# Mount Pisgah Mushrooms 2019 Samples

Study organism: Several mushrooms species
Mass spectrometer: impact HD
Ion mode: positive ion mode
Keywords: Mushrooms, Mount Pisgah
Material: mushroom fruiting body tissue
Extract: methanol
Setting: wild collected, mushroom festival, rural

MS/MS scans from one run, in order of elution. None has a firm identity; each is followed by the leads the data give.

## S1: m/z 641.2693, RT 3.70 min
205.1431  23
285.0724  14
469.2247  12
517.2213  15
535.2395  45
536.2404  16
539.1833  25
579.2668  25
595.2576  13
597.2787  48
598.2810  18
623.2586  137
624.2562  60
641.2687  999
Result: Mass differences fit H2O to 623.2586, CO2 to 597.2787.

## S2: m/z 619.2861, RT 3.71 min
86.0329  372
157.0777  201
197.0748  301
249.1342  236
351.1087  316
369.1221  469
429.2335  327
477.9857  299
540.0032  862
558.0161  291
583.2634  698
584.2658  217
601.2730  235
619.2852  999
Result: Mass differences fit H2O to 601.2730, 2 H2O to 583.2634.

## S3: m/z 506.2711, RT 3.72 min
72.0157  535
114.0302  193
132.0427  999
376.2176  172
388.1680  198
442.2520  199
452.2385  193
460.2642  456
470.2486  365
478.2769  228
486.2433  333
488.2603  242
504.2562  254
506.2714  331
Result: Mass differences fit H2O to 488.2603, CO to 478.2769, 2 H2O to 470.2486, CH2O2 to 460.2642.

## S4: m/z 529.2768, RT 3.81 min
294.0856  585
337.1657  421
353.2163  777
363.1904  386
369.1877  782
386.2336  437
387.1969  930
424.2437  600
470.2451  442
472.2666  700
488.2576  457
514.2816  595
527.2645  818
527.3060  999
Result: No annotation.

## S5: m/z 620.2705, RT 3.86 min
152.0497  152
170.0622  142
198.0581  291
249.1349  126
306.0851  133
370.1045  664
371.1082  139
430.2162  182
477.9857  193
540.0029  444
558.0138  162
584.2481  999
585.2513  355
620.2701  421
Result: Mass differences fit 2 H2O to 584.2481.

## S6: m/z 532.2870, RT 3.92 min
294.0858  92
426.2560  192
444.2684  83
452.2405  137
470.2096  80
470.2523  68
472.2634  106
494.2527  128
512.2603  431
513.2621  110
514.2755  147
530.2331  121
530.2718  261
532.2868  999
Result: Mass differences fit H2O to 514.2755, C2H4O2 to 472.2634.

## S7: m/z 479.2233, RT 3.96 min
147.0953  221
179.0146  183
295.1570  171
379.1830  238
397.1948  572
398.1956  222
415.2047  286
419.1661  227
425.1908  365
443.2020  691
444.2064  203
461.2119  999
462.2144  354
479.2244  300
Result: Mass differences fit H2O to 461.2119, 2 H2O to 443.2020, 3 H2O to 425.1908, CH2O2 + H2O to 415.2047.

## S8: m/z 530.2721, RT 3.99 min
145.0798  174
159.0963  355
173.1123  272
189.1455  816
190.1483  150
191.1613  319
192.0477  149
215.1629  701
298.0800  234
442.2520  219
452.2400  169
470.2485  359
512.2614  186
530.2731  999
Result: Mass differences fit H2O to 512.2614, C2H4O2 to 470.2485.

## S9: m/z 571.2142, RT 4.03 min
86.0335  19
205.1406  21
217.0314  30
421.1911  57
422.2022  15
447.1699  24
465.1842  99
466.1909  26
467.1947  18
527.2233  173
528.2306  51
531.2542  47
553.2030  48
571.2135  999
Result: Mass differences fit H2O to 553.2030, CO2 to 527.2233.

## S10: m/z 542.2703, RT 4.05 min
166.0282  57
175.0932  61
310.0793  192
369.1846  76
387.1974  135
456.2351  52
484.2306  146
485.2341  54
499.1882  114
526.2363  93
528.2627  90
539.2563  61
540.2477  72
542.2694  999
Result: Not annotated.

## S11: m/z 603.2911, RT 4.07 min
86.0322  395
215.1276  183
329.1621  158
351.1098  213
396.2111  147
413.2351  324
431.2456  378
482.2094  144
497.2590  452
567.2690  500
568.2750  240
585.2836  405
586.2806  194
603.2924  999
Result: Mass differences fit 2 H2O to 567.2690.

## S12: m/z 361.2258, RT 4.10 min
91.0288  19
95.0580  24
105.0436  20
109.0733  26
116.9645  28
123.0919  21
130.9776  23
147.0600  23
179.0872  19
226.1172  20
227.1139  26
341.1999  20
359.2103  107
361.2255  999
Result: Low-mass fragments fit 123.0919 C7H11N2+, 91.0288 C5H3N2+.

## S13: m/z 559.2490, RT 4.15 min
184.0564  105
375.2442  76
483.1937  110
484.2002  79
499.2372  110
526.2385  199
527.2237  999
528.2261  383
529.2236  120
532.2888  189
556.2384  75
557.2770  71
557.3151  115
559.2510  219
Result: Mass differences fit CH4O to 527.2237. Formula candidates: C29H39N2O7S+ (score 0.19, explains 64%).

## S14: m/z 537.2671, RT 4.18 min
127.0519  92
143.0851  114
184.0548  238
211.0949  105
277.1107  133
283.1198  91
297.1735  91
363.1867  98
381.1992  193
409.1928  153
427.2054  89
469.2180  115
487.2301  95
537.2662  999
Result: Low-mass fragments fit 143.0851 C11H11+. Formula candidates: C30H35F2N4O3+ (score 0.13, explains 95%).

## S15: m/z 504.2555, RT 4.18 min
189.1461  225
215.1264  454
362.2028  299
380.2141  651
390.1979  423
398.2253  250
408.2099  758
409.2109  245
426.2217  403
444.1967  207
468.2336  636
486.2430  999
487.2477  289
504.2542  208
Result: Mass differences fit H2O to 486.2430, 2 H2O to 468.2336. Formula candidates: C26H38N3O5S+ (score 0.09, explains 88%).
